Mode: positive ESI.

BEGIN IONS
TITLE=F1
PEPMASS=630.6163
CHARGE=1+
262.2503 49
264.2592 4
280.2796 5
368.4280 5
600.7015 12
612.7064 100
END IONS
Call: Tentative composition C42H80NO2+. A better scan would help confirm this. Some main peaks are unassigned, so the spectrum may be mixed. Retention time: 1515 s.

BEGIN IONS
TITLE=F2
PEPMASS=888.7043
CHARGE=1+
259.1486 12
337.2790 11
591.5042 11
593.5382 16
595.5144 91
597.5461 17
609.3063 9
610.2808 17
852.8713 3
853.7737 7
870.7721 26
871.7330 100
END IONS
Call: Tentative composition C57H94NO6+. Retention time: 1509 s.

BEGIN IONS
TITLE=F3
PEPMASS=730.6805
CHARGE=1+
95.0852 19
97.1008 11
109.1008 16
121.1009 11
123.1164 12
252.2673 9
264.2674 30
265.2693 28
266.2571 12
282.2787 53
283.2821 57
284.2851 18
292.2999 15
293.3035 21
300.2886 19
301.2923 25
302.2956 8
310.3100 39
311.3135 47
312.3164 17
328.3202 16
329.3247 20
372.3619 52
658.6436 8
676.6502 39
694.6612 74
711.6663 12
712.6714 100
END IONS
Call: Precursor loses H2O to 712.6714, 2 H2O to 694.6612, 3 H2O to 676.6502. Tentative composition C44H90NO6+. What was isolated is the M+2 isotope of that ion. Retention time: 1502 s.

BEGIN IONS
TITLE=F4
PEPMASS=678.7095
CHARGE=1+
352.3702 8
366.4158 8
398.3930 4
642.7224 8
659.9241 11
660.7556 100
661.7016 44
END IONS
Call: Likely inorganic or metal-containing ion. A better scan would help confirm this. Estimated probability 0.78. Retention time: 1508 s.

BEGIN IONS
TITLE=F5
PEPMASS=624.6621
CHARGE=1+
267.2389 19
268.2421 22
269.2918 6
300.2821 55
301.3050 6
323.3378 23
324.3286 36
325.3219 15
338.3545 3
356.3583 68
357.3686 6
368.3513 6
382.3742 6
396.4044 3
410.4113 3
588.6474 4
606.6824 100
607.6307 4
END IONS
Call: Tentative composition C41H86NO2+. A better scan would help confirm this. Retention time: 1517 s.

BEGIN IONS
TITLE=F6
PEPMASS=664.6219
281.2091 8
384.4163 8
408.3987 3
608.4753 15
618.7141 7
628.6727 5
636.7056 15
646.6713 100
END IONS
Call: Tentative composition C42H82NO4+. A better scan would help confirm this. Some main peaks are unassigned, so the spectrum may be mixed. Retention time: 1500 s.

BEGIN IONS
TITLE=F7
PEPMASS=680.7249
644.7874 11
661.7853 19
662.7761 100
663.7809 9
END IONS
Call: Likely inorganic or metal-containing ion. Estimated probability 0.80. Retention time: 1500 s.

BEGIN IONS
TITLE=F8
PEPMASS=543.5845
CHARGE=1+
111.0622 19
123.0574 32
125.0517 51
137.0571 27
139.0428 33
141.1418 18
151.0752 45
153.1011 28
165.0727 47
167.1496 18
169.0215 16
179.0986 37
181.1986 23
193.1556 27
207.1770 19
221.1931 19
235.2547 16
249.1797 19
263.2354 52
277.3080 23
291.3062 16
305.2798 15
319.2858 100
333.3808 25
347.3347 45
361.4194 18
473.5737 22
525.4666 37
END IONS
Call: Tentative composition C39H75+. A better scan would help confirm this. Some main peaks are unassigned, so the spectrum may be mixed. Retention time: 1511 s.

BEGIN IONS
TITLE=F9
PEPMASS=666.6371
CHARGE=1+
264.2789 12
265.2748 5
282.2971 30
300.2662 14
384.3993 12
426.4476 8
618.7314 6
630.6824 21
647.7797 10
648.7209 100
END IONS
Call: Tentative composition C42H84NO4+. Some main peaks are unassigned, so the spectrum may be mixed. Retention time: 1502 s.

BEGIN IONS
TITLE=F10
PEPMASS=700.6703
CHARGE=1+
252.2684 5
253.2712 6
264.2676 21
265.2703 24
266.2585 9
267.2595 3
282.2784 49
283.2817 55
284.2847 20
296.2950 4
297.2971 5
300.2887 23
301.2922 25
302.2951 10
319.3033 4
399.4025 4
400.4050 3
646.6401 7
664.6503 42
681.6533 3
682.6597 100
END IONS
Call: Precursor loses H2O to 682.6597, 2 H2O to 664.6503. The ion is C43H88NO5+. What was isolated is the M+2 isotope of that ion. Retention time: 1511 s.

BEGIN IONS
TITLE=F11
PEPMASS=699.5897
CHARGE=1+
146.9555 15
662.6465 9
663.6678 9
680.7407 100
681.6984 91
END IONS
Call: The ion is C45H79O5+. A better scan would help confirm this. Some main peaks are unassigned, so the spectrum may be mixed. Retention time: 1500 s.

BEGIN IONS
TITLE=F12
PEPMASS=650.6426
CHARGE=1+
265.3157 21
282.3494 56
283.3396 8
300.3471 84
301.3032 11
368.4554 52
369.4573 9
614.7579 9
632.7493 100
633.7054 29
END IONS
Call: The ion is C42H84NO3+. A better scan would help confirm this. Some main peaks are unassigned, so the spectrum may be mixed. Retention time: 1508 s.

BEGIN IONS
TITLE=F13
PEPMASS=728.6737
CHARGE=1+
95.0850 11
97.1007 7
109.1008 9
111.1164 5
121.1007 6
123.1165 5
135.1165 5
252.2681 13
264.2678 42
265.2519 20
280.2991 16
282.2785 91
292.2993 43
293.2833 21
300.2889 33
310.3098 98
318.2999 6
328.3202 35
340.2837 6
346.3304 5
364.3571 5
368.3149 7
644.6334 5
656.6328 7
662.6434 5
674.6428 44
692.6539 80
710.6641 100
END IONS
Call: Precursor loses H2O to 710.6641, 2 H2O to 692.6539, 3 H2O to 674.6428. Tentatively the lipid Cer 44:0;O5 (C44H89NO6, [M+H]+). Estimated probability 0.56. Retention time: 1496 s.

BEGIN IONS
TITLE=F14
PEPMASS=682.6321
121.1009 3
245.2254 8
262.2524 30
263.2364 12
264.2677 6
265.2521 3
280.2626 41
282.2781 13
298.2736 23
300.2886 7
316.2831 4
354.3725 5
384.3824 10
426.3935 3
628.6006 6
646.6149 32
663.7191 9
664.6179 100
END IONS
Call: The ion is C42H84NO5+. Retention time: 1504 s.

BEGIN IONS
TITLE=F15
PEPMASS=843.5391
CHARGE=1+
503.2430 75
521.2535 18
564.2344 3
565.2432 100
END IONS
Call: Tentative composition C53H71N4O5+. Estimated probability 0.54. Retention time: 1515 s.

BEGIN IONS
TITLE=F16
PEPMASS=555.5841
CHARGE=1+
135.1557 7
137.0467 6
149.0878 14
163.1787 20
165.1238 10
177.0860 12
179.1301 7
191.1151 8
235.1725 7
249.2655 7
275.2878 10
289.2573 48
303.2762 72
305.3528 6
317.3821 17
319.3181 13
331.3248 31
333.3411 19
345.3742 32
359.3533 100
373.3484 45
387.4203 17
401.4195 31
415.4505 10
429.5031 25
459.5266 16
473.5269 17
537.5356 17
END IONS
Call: The ion is C40H75+. A better scan would help confirm this. Some main peaks are unassigned, so the spectrum may be mixed. Retention time: 1513 s.

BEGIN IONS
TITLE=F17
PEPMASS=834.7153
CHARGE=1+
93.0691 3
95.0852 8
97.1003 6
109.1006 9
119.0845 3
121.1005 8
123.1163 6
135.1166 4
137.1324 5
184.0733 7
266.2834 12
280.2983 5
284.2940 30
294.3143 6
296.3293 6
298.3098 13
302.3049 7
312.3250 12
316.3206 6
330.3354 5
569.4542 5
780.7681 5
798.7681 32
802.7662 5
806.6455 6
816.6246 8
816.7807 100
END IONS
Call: By mass alone: 123.1163 C9H15+, 121.1005 C9H13+, 109.1006 C8H13+, 97.1003 C7H13+, 95.0852 C7H11+. Formula: undetermined. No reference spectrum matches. Retention time: 1498 s.

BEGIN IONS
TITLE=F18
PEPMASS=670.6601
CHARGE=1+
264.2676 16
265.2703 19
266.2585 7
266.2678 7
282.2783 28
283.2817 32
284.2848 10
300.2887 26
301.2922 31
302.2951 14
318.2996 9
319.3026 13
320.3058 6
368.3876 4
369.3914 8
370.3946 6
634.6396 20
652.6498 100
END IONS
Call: Precursor loses H2O to 652.6498, 2 H2O to 634.6396. The ion is C42H86NO4+. What was isolated is the M+2 isotope of that ion. Retention time: 1507 s.

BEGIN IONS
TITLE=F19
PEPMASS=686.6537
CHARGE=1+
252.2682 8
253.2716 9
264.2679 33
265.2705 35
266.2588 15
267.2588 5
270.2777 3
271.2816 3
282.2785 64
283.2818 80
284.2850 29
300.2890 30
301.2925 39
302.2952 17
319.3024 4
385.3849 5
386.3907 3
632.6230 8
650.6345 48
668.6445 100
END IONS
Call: Precursor loses H2O to 668.6445, 2 H2O to 650.6345. Tentative composition C42H86NO5+. What was isolated is the M+2 isotope of that ion. Retention time: 1494 s.

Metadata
Source given for the study: soil microbial community
Mass spectrometer: LTQ Orbitrap Velos Pro
Sample metadata: time: 30 min after wet-up; treatment: rewetting with water to 19% gravimetric water; method: LC-MS/MS positive mode, reversed-phase lipidomics; material: arid grassland soil
Project: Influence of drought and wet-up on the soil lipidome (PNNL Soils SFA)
Keywords: soil lipidomics, drought, wet-up
Repository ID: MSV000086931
